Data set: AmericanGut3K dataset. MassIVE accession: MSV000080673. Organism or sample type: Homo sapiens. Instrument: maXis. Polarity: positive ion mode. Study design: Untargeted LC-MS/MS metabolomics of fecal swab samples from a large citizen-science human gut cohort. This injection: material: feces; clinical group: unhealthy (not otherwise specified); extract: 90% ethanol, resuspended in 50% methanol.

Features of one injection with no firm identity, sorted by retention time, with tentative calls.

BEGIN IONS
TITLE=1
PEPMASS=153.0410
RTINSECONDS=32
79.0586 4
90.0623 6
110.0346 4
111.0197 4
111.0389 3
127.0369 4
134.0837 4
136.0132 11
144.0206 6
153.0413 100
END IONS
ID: Best ion formula, uncertain: C5H5N4O2+.

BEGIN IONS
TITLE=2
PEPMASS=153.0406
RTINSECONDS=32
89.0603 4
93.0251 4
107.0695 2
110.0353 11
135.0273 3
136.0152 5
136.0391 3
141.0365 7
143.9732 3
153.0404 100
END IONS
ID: Tentatively Oxypurinol, O=c1nc2[nH][nH]cc-2c(=O)[nH]1 (C5H4N4O2, [M+H]+).

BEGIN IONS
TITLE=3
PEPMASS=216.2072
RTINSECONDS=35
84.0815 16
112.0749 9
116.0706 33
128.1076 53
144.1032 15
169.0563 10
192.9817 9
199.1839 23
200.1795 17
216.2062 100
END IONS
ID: Best ion formula, uncertain: C11H26N3O+.

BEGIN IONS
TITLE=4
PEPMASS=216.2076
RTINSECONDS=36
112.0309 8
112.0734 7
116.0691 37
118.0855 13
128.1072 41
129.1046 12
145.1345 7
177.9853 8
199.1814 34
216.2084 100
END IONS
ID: Best ion formula, uncertain: C11H26N3O+. A better scan would help confirm this.

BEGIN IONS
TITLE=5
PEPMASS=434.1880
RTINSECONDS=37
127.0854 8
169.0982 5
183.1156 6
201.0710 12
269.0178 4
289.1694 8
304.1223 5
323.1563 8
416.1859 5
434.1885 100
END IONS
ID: Best ion formula, uncertain: C25H28N3O2S+. A better scan would help confirm this.

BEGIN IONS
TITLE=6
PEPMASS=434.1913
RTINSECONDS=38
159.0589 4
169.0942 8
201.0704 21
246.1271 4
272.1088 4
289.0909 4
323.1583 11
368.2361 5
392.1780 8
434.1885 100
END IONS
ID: Best ion formula, uncertain: C25H28N3O2S+. A better scan would help confirm this.

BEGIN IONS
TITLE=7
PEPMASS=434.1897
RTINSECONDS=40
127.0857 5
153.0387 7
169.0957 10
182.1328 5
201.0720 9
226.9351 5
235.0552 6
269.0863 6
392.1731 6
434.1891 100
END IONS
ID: Best ion formula, uncertain: C25H28N3O2S+. A better scan would help confirm this.

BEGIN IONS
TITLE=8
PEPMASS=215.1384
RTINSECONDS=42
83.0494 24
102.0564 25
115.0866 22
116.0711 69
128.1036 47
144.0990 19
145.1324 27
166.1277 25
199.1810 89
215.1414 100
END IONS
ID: Small ions: 116.0711 C5H10NO2+, 115.0866 C5H11N2O+, 83.0494 C5H7O+. No confident formula. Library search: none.

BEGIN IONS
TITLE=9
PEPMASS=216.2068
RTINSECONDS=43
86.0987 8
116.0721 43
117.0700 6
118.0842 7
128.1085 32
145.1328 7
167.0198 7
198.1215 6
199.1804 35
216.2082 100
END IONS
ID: Best ion formula, uncertain: C11H26N3O+. A better scan would help confirm this.

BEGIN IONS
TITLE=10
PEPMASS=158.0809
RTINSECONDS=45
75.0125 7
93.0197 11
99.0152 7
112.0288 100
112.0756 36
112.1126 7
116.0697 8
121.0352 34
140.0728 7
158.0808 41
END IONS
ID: Best ion formula, uncertain: C7H12NO3+. A better scan would help confirm this. Some main peaks are unassigned, so the spectrum may be mixed.

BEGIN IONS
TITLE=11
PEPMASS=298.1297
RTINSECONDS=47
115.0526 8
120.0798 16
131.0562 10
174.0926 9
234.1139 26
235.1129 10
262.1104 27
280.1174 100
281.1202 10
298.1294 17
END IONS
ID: The ion is C14H20NO6+. A better scan would help confirm this.
Peak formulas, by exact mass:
  280.1174 = C14H18NO5+ loss of H2O
  298.1294 = C14H20NO6+ precursor

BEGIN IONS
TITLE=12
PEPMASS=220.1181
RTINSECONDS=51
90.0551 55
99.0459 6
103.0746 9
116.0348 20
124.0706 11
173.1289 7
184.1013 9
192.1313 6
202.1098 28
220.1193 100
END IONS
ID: [M+H]+ of C9H17NO5, probably pantothenic acid, CC(C)(CO)C(O)C(=O)NCCC(=O)O. A better scan would help confirm this.
Chance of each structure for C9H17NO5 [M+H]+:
  pantothenic acid, CC(C)(CO)C(O)C(=O)NCCC(=O)O 87%
  not listed 13%
Peak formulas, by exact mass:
  90.0551 = C3H8NO2+
  103.0746 = C5H11O2+ (*C(O)C(C)(C)CO)
  116.0348 = C4H6NO3+ (*C(=O)NCCC(=O)O)
  220.1193 = C9H18NO5+ precursor

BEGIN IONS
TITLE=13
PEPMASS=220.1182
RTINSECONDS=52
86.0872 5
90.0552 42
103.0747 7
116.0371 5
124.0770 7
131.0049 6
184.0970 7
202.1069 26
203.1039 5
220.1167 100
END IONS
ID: Tentatively pantothenic acid, CC(C)(CO)C(O)C(=O)NCCC(=O)O (C9H17NO5, [M+H]+). A better scan would help confirm this.
Chance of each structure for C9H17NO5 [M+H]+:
  pantothenic acid, CC(C)(CO)C(O)C(=O)NCCC(=O)O 54%
  not listed 46%
Peak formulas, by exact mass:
  90.0552 = C3H8NO2+
  103.0747 = C5H11O2+
  184.0970 = C9H14NO3+ loss of 2 H2O
  202.1069 = C9H16NO4+ loss of H2O

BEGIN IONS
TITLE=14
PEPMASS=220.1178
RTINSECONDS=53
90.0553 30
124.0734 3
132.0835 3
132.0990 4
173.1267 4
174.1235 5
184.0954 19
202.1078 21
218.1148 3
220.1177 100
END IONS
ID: Tentatively pantothenic acid, CC(C)(CO)C(O)C(=O)NCCC(=O)O (C9H17NO5, [M+H]+).
Chance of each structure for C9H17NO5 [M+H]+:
  pantothenic acid, CC(C)(CO)C(O)C(=O)NCCC(=O)O 58%
  not listed 42%
Peak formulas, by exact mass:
  90.0553 = C3H8NO2+
  202.1078 = C9H16NO4+ loss of H2O

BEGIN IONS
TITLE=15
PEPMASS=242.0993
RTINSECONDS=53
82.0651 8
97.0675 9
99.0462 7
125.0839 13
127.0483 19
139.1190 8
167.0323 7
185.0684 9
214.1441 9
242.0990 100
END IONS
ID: Best ion formula, uncertain: C9H17NNaO5+. A better scan would help confirm this.

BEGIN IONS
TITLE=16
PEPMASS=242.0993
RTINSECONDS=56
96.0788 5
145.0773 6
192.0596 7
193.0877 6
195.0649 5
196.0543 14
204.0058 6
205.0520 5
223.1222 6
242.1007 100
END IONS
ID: Best ion formula, uncertain: C9H17NNaO5+. A better scan would help confirm this.

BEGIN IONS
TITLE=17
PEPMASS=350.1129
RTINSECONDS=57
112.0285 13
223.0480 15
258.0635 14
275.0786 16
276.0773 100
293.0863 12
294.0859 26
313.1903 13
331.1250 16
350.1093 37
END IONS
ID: No confident formula. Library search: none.

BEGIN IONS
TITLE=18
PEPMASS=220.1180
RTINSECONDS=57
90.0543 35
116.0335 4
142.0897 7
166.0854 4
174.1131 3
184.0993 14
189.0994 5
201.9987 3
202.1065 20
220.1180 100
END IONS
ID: [M+H]+ of C9H17NO5, probably pantothenic acid, CC(C)(CO)C(O)C(=O)NCCC(=O)O. A better scan would help confirm this.
Chance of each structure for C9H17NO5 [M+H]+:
  pantothenic acid, CC(C)(CO)C(O)C(=O)NCCC(=O)O 86%
  not listed 14%
Peak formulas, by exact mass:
  90.0543 = C3H8NO2+
  116.0335 = C4H6NO3+ (*C(=O)NCCC(=O)O)
  166.0854 = C9H12NO2+ loss of 3 H2O
  174.1131 = C8H16NO3+ loss of CH2O2
  220.1180 = C9H18NO5+ precursor

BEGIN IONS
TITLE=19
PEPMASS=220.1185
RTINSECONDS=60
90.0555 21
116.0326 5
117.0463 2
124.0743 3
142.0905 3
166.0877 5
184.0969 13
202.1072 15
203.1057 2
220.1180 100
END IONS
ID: [M+H]+ of C9H17NO5, probably pantothenic acid, CC(C)(CO)C(O)C(=O)NCCC(=O)O. Likely class: Organooxygen compounds. A better scan would help confirm this.
Chance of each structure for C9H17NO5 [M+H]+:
  pantothenic acid, CC(C)(CO)C(O)C(=O)NCCC(=O)O 87%
  not listed 13%
Peak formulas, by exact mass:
  90.0555 = C3H8NO2+
  184.0969 = C9H14NO3+ loss of 2 H2O
  202.1072 = C9H16NO4+ loss of H2O
  220.1180 = C9H18NO5+ precursor

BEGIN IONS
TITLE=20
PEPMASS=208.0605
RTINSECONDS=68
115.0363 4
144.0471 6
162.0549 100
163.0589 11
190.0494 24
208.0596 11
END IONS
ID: C10H10NO4+; most likely C10H9NO4 as [M+H]+. No structure assigned. A better scan would help confirm this.
Chance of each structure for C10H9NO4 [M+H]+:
  2-(6-hydroxy-2-oxo-1,3-dihydroindol-3-yl)acetic acid, O=C(O)CC1C(=O)Nc2cc(O)ccc21 11%
  2-(7-hydroxy-2-oxo-1,3-dihydroindol-3-yl)acetic acid, O=C(O)CC1C(=O)Nc2c(O)cccc21 5%
  2-(5-hydroxy-2-oxo-1,3-dihydroindol-3-yl)acetic acid, O=C(O)CC1C(=O)Nc2ccc(O)cc21 (in silico) 5%
  not listed 79%
Peak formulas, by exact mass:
  162.0549 = C9H8NO2+ loss of CH2O2
  190.0494 = C10H8NO3+ loss of H2O
  208.0596 = C10H10NO4+ precursor

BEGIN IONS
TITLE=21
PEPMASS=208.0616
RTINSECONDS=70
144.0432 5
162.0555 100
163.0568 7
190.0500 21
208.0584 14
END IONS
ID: Losses from the precursor: H2O to 190.0500, CH2O2 to 162.0555. No confident formula. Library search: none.

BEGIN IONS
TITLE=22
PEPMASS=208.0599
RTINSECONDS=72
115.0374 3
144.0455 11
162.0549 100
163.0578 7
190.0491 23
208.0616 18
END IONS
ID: C10H10NO4+; most likely C10H9NO4 as [M+H]+. No structure assigned. A better scan would help confirm this.
Peak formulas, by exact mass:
  144.0455 = C9H6NO+ loss of CH2O2 + H2O
  162.0549 = C9H8NO2+ loss of CH2O2
  190.0491 = C10H8NO3+ loss of H2O
  208.0616 = C10H10NO4+ precursor

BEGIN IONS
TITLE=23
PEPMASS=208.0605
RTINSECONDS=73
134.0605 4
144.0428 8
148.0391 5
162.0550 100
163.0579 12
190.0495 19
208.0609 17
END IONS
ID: C10H10NO4+; most likely C10H9NO4 as [M+H]+. No structure assigned. A better scan would help confirm this.
Peak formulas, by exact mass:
  148.0391 = C8H6NO2+ loss of C2H4O2
  162.0550 = C9H8NO2+ loss of CH2O2
  190.0495 = C10H8NO3+ loss of H2O
  208.0609 = C10H10NO4+ precursor

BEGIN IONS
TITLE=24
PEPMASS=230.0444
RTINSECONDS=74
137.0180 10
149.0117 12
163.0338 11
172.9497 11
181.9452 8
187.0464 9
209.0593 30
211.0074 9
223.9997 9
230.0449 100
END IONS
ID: No confident formula. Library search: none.

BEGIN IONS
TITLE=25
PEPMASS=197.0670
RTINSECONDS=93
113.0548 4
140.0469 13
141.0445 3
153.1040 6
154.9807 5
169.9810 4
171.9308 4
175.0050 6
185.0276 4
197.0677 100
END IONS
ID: Best ion formula, uncertain: C7H9N4O3+.

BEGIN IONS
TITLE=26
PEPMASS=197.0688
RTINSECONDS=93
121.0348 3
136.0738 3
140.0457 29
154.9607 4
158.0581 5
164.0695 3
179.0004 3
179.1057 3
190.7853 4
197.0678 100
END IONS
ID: Best ion formula, uncertain: C10H10N2NaO+. Another ion of the same compound would help confirm this.

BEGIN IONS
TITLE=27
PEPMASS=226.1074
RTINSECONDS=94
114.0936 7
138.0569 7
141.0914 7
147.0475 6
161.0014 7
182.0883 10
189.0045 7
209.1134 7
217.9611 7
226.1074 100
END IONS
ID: Best ion formula, uncertain: C11H16NO4+. A better scan would help confirm this.

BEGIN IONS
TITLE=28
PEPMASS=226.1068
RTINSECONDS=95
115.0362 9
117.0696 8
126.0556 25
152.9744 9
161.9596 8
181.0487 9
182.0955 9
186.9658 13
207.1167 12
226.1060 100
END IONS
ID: Losses from the precursor: C2H7N to 181.0487. Small ions: 117.0696 C9H9+. No confident formula. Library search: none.

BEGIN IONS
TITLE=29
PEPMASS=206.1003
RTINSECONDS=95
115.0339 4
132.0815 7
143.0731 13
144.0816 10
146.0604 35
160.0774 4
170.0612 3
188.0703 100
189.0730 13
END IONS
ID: [M+H]+ of C11H12N2O2, probably Tryptophan, NC(Cc1c[nH]c2ccccc12)C(=O)O. What was isolated is the M+1 isotope of that ion.

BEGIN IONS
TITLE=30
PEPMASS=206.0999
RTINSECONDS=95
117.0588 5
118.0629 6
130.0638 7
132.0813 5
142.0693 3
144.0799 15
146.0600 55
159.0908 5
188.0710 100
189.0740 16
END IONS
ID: Best ion formula, uncertain: C11H13N2O2+. What was isolated is the M+1 isotope of that ion.

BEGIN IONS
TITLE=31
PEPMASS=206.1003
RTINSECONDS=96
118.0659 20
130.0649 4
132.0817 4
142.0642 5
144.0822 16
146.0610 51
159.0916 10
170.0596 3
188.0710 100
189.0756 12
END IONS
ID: [M+H]+ of C11H12N2O2, probably Tryptophan, NC(Cc1c[nH]c2ccccc12)C(=O)O. What was isolated is the M+1 isotope of that ion.

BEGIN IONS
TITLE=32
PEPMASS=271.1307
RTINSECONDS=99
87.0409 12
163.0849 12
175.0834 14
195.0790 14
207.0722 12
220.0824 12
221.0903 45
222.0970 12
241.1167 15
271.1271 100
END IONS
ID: No confident formula. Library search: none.

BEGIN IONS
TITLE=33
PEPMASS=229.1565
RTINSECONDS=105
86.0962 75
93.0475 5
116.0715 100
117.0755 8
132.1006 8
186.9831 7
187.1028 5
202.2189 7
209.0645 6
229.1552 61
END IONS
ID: No confident formula. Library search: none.

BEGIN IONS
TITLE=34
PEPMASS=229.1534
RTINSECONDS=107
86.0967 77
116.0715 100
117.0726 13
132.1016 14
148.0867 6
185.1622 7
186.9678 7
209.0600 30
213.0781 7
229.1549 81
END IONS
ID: Small ions: 132.1016 C6H14NO2+, 86.0967 C5H12N+. Commonly read as 86.0967 (leucine or isoleucine immonium), though other structures fit. No confident formula. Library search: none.
